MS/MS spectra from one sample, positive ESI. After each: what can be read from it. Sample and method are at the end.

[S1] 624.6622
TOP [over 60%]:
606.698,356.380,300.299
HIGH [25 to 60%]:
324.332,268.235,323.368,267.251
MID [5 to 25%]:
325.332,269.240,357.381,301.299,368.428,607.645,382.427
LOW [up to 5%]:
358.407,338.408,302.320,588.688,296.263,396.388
Best ion formula, uncertain: C41H86NO2+. A better scan would help confirm this. Much of the strong signal is not assigned to this ion. Elutes at 25.3 min.

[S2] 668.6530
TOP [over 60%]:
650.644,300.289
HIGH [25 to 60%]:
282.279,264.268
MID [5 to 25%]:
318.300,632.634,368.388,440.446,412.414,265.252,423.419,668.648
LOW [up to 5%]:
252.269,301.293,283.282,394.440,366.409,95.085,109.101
Probably Cer 42:0;O3, C42H85NO4, as [M+H]+. Estimated probability 0.70. Elutes at 25.4 min.
Assigned peaks: 668.648: C42H86NO4+ (precursor) | 650.644: C42H84NO3+ loss of H2O | 632.634: C42H82NO2+ loss of 2 H2O | 440.446: C28H58NO2+ | 423.419: C28H55O2+ | 412.414: C26H54NO2+ | 394.440: C27H56N+ | 368.388: C24H50NO+ | 318.300: C18H40NO3+ | 300.289: C18H38NO2+ | 282.279: C18H36NO+ | 265.252: C18H33O+ | 264.268: C18H34N+ | 252.269: C17H34N+

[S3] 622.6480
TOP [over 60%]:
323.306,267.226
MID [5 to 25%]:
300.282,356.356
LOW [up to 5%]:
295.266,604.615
Best ion formula, uncertain: C41H84NO2+. A better scan would help confirm this. Much of the strong signal is not assigned to this ion. Elutes at 25.2 min.

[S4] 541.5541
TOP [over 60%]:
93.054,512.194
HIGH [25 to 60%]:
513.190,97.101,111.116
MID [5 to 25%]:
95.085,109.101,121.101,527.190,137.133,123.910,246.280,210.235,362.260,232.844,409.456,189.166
Small ions: 121.101 C9H13+, 111.116 C8H15+, 109.101 C8H13+, 97.101 C7H13+, 95.085 C7H11+, 93.054 C3H9O3+. No confident formula. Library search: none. Elutes at 25.3 min.

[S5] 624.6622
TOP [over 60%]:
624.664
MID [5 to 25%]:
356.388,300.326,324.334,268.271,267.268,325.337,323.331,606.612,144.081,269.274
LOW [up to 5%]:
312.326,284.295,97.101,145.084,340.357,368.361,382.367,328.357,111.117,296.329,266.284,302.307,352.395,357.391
Best ion formula, uncertain: C41H86NO2+. A better scan would help confirm this. Estimated probability 0.70. Elutes at 25.3 min.
Assigned peaks: 624.664: C41H86NO2+ (precursor) | 356.388: C23H50NO+ | 340.357: C22H46NO+ | 328.357: C21H46NO+ | 323.331: C22H43O+ | 312.326: C20H42NO+ | 300.326: C19H42NO+ | 284.295: C18H38NO+ | 267.268: C18H35O+ | 266.284: C18H36N+ | 111.117: C8H15+ | 97.101: C7H13+

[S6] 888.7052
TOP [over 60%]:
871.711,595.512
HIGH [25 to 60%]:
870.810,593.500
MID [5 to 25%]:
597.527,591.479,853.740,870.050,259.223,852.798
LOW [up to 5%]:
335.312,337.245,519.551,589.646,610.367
Best ion formula, uncertain: C57H94NO6+. Elutes at 25.3 min.

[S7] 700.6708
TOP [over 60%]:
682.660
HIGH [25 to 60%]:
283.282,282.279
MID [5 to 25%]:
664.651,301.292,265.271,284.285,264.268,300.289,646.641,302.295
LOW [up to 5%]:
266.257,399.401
Best ion formula, uncertain: C43H88NO5+. The selected precursor is its M+2 isotope peak. Elutes at 25.3 min.

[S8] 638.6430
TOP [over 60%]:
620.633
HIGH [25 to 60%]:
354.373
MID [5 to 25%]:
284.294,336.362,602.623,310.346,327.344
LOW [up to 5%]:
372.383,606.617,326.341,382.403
Probably Cer 41:0;O2, C41H83NO3, as [M+H]+. Estimated probability 0.78. Elutes at 25.3 min.
Assigned peaks: 620.633: C41H82NO2+ loss of H2O | 606.617: C40H80NO2+ loss of CH4O | 602.623: C41H80NO+ loss of 2 H2O | 372.383: C23H50NO2+ | 354.373: C23H48NO+ | 336.362: C23H46N+ | 326.341: C21H44NO+ | 310.346: C21H44N+ | 284.294: C18H38NO+

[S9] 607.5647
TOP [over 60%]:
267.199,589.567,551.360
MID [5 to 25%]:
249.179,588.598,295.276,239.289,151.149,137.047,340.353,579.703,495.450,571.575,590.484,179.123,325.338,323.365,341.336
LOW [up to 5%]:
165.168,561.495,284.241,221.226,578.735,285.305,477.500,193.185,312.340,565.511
Composition C39H75O4+; not identified further. A better scan would help confirm this. Elutes at 25.4 min.

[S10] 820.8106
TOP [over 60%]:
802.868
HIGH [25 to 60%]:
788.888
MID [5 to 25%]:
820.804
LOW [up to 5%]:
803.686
Composition C53H106NO4+; not identified further. A better scan would help confirm this. Much of the strong signal is not assigned to this ion. Elutes at 25.4 min.

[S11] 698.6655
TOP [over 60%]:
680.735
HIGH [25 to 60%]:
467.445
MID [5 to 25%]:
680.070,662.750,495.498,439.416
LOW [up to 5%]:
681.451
Reads as inorganic or metal-containing ion. Estimated probability 0.80. Elutes at 25.5 min.

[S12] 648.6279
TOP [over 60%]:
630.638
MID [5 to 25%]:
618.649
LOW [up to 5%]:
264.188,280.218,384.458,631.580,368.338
Best ion formula, uncertain: C42H82NO3+. Much of the strong signal is not assigned to this ion. Elutes at 25.3 min.

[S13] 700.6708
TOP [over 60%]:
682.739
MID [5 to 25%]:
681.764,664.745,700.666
Composition C43H88NO5+; not identified further. The selected precursor is its M+2 isotope peak. Elutes at 25.3 min.

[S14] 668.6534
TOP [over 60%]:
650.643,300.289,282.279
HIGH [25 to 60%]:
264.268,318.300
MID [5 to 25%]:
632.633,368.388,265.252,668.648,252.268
Probably Cer 42:0;O3, C42H85NO4, as [M+H]+. Estimated probability 0.72. Elutes at 25.2 min.
Assigned peaks: 668.648: C42H86NO4+ (precursor) | 650.643: C42H84NO3+ loss of H2O | 632.633: C42H82NO2+ loss of 2 H2O | 368.388: C24H50NO+ | 318.300: C18H40NO3+ | 300.289: C18H38NO2+ | 282.279: C18H36NO+ | 265.252: C18H33O+ | 264.268: C18H34N+ | 252.268: C17H34N+

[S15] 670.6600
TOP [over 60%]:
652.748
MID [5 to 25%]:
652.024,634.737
Composition C42H86NO4+; not identified further. The selected precursor is its M+2 isotope peak. Elutes at 25.2 min.

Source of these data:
Source given for the study: soil microbial community
MS platform: LTQ Orbitrap Velos Pro
Study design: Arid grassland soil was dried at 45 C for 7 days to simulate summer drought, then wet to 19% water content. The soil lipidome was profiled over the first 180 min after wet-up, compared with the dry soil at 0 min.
Run details: method: LC-MS/MS positive mode, reversed-phase lipidomics; time: 180 min after wet-up; material: arid grassland soil; treatment: rewetting with water to 19% gravimetric water
Data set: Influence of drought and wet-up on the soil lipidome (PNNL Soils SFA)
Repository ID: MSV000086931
